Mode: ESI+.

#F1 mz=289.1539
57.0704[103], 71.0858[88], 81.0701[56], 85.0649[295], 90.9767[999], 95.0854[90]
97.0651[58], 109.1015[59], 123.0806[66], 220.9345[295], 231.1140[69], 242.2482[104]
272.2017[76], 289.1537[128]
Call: Fragments with one fitting formula: 123.0806 C8H11O+, 109.1015 C8H13+, 97.0651 C6H9O+, 95.0854 C7H11+, 85.0649 C5H9O+, 81.0701 C6H9+, 71.0858 C5H11+, 57.0704 C4H9+. It comes off at 382 s.

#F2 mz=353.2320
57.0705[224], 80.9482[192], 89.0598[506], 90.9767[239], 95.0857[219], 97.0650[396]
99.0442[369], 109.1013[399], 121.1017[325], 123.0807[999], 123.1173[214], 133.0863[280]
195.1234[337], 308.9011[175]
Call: Fragments with one fitting formula: 133.0863 C6H13O3+, 123.1173 C9H15+, 123.0807 C8H11O+, 121.1017 C9H13+, 109.1013 C8H13+, 99.0442 C5H7O2+, 97.0650 C6H9O+, 95.0857 C7H11+, 89.0598 C4H9O2+, 57.0705 C4H9+. Tentative formulas, best first: C20H33O5+ (87% of fragment height). It comes off at 382 s.

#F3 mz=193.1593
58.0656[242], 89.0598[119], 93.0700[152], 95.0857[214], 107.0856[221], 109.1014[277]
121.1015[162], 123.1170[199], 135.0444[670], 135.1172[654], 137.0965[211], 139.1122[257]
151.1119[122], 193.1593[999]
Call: Ion formula C13H21O+; adduct and structure open. (p = 1.00). It comes off at 383 s.
Ranked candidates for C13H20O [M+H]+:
- Ionone, CC(=O)C=CC1C(C)=CCCC1(C)C, p=0.15
- other, p=0.85
Fragment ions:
- 193.1593 C13H21O+ (precursor)
- 151.1119 C10H15O+ (C3H6 lost)
- 139.1122 C9H15O+ (C4H6 lost)
- 137.0965 C9H13O+ (C4H8 lost)
- 135.1172 C10H15+ (C3H6O lost)
- 123.1170 C9H15+ (C4H6O lost)
- 121.1015 C9H13+ (C4H8O lost)
- 109.1014 C8H13+ (C5H8O lost)
- 107.0856 C8H11+ (C5H10O lost)
- 95.0857 C7H11+ (C6H10O lost)
- 93.0700 C7H9+

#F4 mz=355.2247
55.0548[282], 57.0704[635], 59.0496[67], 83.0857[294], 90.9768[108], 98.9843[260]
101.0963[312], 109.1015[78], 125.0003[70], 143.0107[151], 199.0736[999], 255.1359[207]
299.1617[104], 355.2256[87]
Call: Likely formula C16H35O6P ([M+H]+, ion C16H36O6P+). (p = 0.89). It comes off at 390 s.
Ranked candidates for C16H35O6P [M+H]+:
- CCCCOCCOP(=O)(OCCCC)OCCOCCCC (in silico), p=0.21
- other, p=0.79
Fragment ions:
- 355.2256 C16H36O6P+ (precursor)
- 299.1617 C12H28O6P+ (C4H8 lost)
- 255.1359 C10H24O5P+
- 199.0736 C6H16O5P+
- 143.0107 C2H8O5P+
- 125.0003 C2H6O4P+
- 109.1015 C8H13+
- 101.0963 C6H13O+
- 98.9843 H4O4P+
- 83.0857 C6H11+
- 59.0496 C3H7O+
- 57.0704 C4H9+
- 55.0548 C4H7+

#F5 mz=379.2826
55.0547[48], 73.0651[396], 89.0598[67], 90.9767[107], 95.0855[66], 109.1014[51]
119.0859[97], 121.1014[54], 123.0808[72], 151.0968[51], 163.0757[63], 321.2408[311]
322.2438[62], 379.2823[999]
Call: Ion formula probably C21H40NaO4+. (p = 0.69). It comes off at 391 s.
Fragment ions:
- 379.2823 C21H40NaO4+ (precursor)
- 321.2408 C18H34NaO3+ (C3H6O lost)
- 151.0968 C6H15O4+
- 123.0808 C8H11O+
- 121.1014 C9H13+
- 119.0859 C9H11+
- 109.1014 C8H13+
- 95.0855 C7H11+
- 73.0651 C4H9O+
- 55.0547 C4H7+

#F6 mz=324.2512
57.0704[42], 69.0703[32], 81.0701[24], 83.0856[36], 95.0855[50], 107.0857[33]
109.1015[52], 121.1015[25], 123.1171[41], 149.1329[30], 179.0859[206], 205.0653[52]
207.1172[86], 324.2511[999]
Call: Fragments with one fitting formula: 123.1171 C9H15+, 121.1015 C9H13+, 109.1015 C8H13+, 107.0857 C8H11+, 95.0855 C7H11+, 83.0856 C6H11+, 81.0701 C6H9+, 69.0703 C5H9+, 57.0704 C4H9+. It comes off at 392 s.

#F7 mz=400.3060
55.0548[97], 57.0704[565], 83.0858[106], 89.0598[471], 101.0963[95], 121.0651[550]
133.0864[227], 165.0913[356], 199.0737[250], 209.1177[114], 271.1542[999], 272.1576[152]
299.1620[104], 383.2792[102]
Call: Likely Triton X-45(n=4), CC(C)(C)CC(C)(C)c1ccc(OCCOCCOCCOCCO)cc1 (C22H38O5, [M+NH4]+). Likely class: Benzene and substituted derivatives. (p = 0.77). It comes off at 393 s.
Ranked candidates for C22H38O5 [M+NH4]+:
- Triton X-45(n=4), CC(C)(C)CC(C)(C)c1ccc(OCCOCCOCCOCCO)cc1, p=0.77
- other, p=0.23
Fragment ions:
- 383.2792 C22H39O5+ (NH3 lost)
- 271.1542 C14H23O5+
- 209.1177 C12H17O3+
- 165.0913 C10H13O2+
- 121.0651 C8H9O+
- 101.0963 C6H13O+
- 83.0858 C6H11+
- 57.0704 C4H9+
- 55.0548 C4H7+

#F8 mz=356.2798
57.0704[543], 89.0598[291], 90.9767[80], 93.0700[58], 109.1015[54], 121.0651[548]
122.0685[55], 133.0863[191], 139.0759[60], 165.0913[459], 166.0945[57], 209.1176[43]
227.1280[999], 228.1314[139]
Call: Likely CC(C)(C)CC(C)(C)c1ccc(OCCOCCOCCO)cc1 (C20H34O4, [M+NH4]+). Likely class: Benzene and substituted derivatives. (p = 0.71). It comes off at 393 s.
Ranked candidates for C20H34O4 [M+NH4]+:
- CC(C)(C)CC(C)(C)c1ccc(OCCOCCOCCO)cc1, p=0.71
- other, p=0.29
Fragment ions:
- 227.1280 C12H19O4+
- 165.0913 C10H13O2+
- 139.0759 C8H11O2+
- 121.0651 C8H9O+
- 109.1015 C8H13+
- 93.0700 C7H9+
- 57.0704 C4H9+

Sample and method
Acquired on: Q Exactive
Run type: blank
Dataset: Nicotine Feeding Response Metabolomics
MassIVE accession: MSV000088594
